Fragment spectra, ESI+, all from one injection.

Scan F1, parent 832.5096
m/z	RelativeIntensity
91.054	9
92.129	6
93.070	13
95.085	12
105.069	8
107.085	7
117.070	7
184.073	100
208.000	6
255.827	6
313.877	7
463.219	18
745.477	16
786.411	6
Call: Likely formula C46H74NO10P ([M+H]+, ion C46H75NO10P+). Retention time: 39.2 min.
Fragment ions: m/z 745.477 C43H70O8P+ (C3H5NO2 lost) | m/z 208.000 C5H7NO6P+ | m/z 184.073 C5H15NO4P+ | m/z 117.070 C9H9+ | m/z 107.085 C8H11+ | m/z 105.069 C8H9+ | m/z 95.085 C7H11+ | m/z 93.070 C7H9+ | m/z 91.054 C7H7+

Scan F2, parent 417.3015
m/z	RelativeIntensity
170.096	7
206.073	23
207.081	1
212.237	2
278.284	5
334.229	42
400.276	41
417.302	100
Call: Precursor loses NH3 to 400.276. Low-mass fragments fit 170.096 C12H12N+. Formula candidates: C26H42ClN2+ 0.48. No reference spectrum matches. Retention time: 38.6 min.

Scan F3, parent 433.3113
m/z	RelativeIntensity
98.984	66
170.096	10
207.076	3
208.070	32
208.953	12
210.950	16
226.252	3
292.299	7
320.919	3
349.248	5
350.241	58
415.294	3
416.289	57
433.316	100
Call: Low-mass fragments fit 170.096 C12H12N+. Formula candidates: C22H42N4NaO3+ 0.15. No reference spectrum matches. Retention time: 38.8 min.

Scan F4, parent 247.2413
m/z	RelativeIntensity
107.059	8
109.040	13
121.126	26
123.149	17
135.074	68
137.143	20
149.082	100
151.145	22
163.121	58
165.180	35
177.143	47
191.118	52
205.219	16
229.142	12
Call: Composition C18H31+; not identified further. A better scan would help confirm this. Some main peaks are unassigned, so the spectrum may be mixed. Retention time: 39.2 min.

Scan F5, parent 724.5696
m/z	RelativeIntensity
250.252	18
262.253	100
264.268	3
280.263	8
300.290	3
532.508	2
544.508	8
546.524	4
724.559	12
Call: Tentatively the lipid HexCer 36:3;O2 (C42H77NO8, [M+H]+). Retention time: 41.2 min.
Fragment ions: m/z 546.524 C36H68NO2+ (C6H10O6 lost) | m/z 544.508 C36H66NO2+ (C6H12O6 lost) | m/z 280.263 C18H34NO+ | m/z 262.253 C18H32N+ | m/z 250.252 C17H32N+

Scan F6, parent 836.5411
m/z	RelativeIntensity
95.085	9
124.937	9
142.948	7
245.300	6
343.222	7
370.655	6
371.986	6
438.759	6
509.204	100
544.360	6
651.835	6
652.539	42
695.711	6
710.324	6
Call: Best ion formula, uncertain: C46H79NO10P+. A better scan would help confirm this. Some main peaks are unassigned, so the spectrum may be mixed. Retention time: 41.1 min.

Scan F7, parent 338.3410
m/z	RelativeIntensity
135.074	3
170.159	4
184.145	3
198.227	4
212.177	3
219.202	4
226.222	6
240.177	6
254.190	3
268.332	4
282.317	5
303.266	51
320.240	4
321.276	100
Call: Composition C22H44NO+; not identified further. A better scan would help confirm this. Some main peaks are unassigned, so the spectrum may be mixed. Retention time: 38.5 min.

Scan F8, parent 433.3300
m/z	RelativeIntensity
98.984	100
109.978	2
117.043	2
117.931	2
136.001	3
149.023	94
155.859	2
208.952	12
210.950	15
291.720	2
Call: Best ion formula, uncertain: C27H45O4+. Some main peaks are unassigned, so the spectrum may be mixed. Retention time: 42.0 min.

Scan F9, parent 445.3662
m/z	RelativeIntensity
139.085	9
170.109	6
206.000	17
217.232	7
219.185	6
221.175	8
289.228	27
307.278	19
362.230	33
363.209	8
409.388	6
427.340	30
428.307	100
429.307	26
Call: Best ion formula, uncertain: C29H49O3+. A better scan would help confirm this. Some main peaks are unassigned, so the spectrum may be mixed. Retention time: 40.5 min.

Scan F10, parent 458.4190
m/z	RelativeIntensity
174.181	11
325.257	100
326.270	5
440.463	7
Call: Composition C27H56NO4+; not identified further. A better scan would help confirm this. Some main peaks are unassigned, so the spectrum may be mixed. Retention time: 39.3 min.

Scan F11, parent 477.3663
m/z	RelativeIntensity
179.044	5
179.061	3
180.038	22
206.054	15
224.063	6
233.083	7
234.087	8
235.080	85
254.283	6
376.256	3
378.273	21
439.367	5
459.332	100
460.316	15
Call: Best ion formula, uncertain: C28H49N2O4+. A better scan would help confirm this. Retention time: 38.6 min.

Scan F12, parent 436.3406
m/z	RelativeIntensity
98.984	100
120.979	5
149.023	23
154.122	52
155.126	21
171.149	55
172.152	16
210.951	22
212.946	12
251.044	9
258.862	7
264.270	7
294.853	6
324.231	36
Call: Best ion formula, uncertain: C26H46NO4+. A better scan would help confirm this. Retention time: 38.2 min.

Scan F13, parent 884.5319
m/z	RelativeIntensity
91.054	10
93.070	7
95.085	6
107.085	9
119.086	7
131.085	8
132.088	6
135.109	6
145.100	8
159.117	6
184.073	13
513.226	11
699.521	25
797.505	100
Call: Best ion formula, uncertain: C46H78NO15+. Retention time: 40.2 min.
Fragment ions: m/z 797.505 C43H73O13+ (C3H5NO2 lost) | m/z 184.073 C9H12O4+• | m/z 159.117 C12H15+ | m/z 145.100 C11H13+ | m/z 131.085 C10H11+ | m/z 119.086 C9H11+ | m/z 107.085 C8H11+ | m/z 95.085 C7H11+ | m/z 93.070 C7H9+ | m/z 91.054 C7H7+

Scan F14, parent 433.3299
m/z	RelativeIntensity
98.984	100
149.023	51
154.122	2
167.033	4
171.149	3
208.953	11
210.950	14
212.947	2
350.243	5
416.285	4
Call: Best ion formula, uncertain: C27H45O4+. Some main peaks are unassigned, so the spectrum may be mixed. Retention time: 39.8 min.

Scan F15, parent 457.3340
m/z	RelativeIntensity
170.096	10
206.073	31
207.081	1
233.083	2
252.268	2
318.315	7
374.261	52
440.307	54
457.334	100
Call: Precursor loses NH3 to 440.307. Low-mass fragments fit 170.096 C12H12N+. Formula candidates: C29H46ClN2+ 0.12. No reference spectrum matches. Retention time: 40.5 min.

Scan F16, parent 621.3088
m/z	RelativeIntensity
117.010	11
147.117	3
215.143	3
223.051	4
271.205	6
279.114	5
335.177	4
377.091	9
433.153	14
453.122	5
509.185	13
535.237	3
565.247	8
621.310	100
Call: [M+H]+ of C33H50O7P2; best candidate, uncertain: CC(C)(C)c1ccc(OP2OCC3(CO2)COP(=O)(Oc2ccc(C(C)(C)C)cc2C(C)(C)C)OC3)c(C(C)(C)C)c1. Retention time: 38.3 min.
Fragment ions: m/z 621.310 precursor | m/z 565.247 C29H43O7P2+ (C4H8 lost) | m/z 535.237 C28H41O6P2+ (C5H10O lost) | m/z 509.185 C25H35O7P2+ (C8H16 lost) | m/z 453.122 C21H27O7P2+ (C12H24 lost) | m/z 433.153 C19H31O7P2+ (C14H20 lost) | m/z 377.091 C15H23O7P2+ | m/z 335.177 C19H28O3P+ | m/z 279.114 C15H20O3P+ | m/z 271.205 C19H27O+ | m/z 223.051 C11H12O3P+ | m/z 215.143 C15H19O+ | m/z 147.117 C11H15+
Ranked candidates for C33H50O7P2 [M+H]+: CC(C)(C)c1ccc(OP2OCC3(CO2)COP(=O)(Oc2ccc(C(C)(C)C)cc2C(C)(C)C)OC3)c(C(C)(C)C)c1 (55%) | none of these (45%)

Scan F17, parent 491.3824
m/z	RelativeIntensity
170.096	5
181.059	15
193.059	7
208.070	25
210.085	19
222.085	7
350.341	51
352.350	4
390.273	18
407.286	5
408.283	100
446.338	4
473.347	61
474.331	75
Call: Best ion formula, uncertain: C29H51N2O4+. A better scan would help confirm this. Some main peaks are unassigned, so the spectrum may be mixed. Retention time: 41.6 min.

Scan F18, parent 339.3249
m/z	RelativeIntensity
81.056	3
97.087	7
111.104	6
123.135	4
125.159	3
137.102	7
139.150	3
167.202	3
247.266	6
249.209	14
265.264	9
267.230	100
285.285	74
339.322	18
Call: Best ion formula, uncertain: C22H43O2+. Retention time: 39.6 min.

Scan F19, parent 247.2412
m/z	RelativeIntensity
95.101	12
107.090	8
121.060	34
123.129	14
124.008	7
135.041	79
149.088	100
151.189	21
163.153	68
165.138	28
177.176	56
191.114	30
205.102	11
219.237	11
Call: Composition C18H31+; not identified further. A better scan would help confirm this. Some main peaks are unassigned, so the spectrum may be mixed. Retention time: 41.5 min.

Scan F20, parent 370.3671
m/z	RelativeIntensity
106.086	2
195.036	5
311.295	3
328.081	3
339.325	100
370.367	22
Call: Best ion formula, uncertain: C23H48NO2+. Retention time: 38.9 min.
Fragment ions: m/z 370.367 precursor | m/z 339.325 C22H43O2+ (CH5N lost)

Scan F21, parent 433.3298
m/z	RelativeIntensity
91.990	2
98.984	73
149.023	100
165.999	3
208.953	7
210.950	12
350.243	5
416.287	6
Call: Best ion formula, uncertain: C27H45O4+. Retention time: 40.9 min.
Fragment ions: m/z 149.023 C8H5O3+
Ranked candidates for C27H44O4 [M+H]+: 2-O-decyl 1-O-nonyl benzene-1,2-dicarboxylate, CCCCCCCCCCOC(=O)c1ccccc1C(=O)OCCCCCCCCC (16%) | none of these (84%)

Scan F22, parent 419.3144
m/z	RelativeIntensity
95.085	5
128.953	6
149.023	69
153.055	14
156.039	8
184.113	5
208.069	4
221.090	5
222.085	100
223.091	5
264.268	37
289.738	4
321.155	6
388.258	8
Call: Best ion formula, uncertain: C26H43O4+. A better scan would help confirm this. Retention time: 41.8 min.

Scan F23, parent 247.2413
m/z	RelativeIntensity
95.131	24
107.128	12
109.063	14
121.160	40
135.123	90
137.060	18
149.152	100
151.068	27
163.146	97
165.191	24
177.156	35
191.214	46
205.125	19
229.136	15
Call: Composition C18H31+; not identified further. A better scan would help confirm this. Some main peaks are unassigned, so the spectrum may be mixed. Retention time: 40.3 min.

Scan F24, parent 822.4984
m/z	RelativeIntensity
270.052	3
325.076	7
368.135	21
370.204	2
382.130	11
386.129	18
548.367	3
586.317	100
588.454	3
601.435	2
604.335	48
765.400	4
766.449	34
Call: Likely formula C48H69N3O7 ([M+Na]+, ion C48H69N3NaO7+). A better scan would help confirm this. Retention time: 41.0 min.
Fragment ions: m/z 766.449 C45H63N2NaO7+• | m/z 586.317 C36H44NO6+ | m/z 386.129 C26H16N3O+
Ranked candidates for C48H69N3O7 [M+Na]+: CC(C)(C)c1cc(Cn2c(=O)n(Cc3cc(C(C)(C)C)c(O)c(C(C)(C)C)c3)c(=O)n(Cc3cc(C(C)(C)C)c(O)c(C(C)(C)CO)c3)c2=O)cc(C(C)(C)C)c1O (in silico) (5%) | CC(C)(C)c1cc(Cn2c(=O)n(Cc3cc(C(C)(C)C)c(O)c(C(C)(C)C)c3)c(=O)n(C(O)c3cc(C(C)(C)C)c(O)c(C(C)(C)C)c3)c2=O)cc(C(C)(C)C)c1O (in silico) (3%) | CC(C)(C)c1cc(Cn2c(=O)n(Cc3cc(C(C)(C)C)c(O)c(C(C)(C)C)c3)c(=O)n(Cc3cc(C(C)(C)C)c(O)c(C(C)(C)C)c3O)c2=O)cc(C(C)(C)C)c1O (in silico) (3%) | none of these (89%)

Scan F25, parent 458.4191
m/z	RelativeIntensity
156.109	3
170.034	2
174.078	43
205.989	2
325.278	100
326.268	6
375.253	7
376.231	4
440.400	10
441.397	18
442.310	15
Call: Composition C27H56NO4+; not identified further. A better scan would help confirm this. Some main peaks are unassigned, so the spectrum may be mixed. Retention time: 40.4 min.

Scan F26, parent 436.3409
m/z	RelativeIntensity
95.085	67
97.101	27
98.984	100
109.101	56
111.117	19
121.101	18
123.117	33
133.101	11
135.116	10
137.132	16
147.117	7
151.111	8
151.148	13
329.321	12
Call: Best ion formula, uncertain: C26H46NO4+. A better scan would help confirm this. Retention time: 40.4 min.
Fragment ions: m/z 329.321 C24H41+ (C2H5NO4 lost) | m/z 151.148 C11H19+ | m/z 151.111 C10H15O+ | m/z 147.117 C11H15+ | m/z 137.132 C10H17+ | m/z 135.116 C10H15+ | m/z 133.101 C10H13+ | m/z 123.117 C9H15+ | m/z 121.101 C9H13+ | m/z 111.117 C8H15+ | m/z 109.101 C8H13+ | m/z 97.101 C7H13+ | m/z 95.085 C7H11+
Ranked candidates for C26H42O4 [M+NH4]+: Maxacalcitol, C=C1C(=CC=C2CCCC3(C)C2CCC3C(C)OCCC(C)(C)O)CC(O)CC1O (21%) | none of these (79%)

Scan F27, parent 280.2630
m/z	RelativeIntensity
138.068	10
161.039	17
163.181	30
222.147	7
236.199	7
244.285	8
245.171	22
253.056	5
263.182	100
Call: Composition C18H34NO+; not identified further. A better scan would help confirm this. Some main peaks are unassigned, so the spectrum may be mixed. Retention time: 41.0 min.

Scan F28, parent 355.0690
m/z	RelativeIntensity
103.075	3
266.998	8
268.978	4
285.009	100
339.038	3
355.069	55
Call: Likely siloxane background ion. Retention time: 39.7 min.

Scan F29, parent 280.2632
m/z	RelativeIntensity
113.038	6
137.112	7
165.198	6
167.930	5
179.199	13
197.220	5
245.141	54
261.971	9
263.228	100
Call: Composition C18H34NO+; not identified further. A better scan would help confirm this. Some main peaks are unassigned, so the spectrum may be mixed. Retention time: 39.9 min.

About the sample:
Source: Mus musculus
Acquired on: LTQ Orbitrap Velos
Study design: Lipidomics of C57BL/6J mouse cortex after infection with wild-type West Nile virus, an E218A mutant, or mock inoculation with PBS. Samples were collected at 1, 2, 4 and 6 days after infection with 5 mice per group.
Run details: time: 2 days; extract: MPLEx chloroform/methanol, lipid phase; strain: C57BL/6J; method: LC-MS/MS lipidomics, positive mode, C18 150 mm; treatment: mock (PBS); material: brain cortex
Project: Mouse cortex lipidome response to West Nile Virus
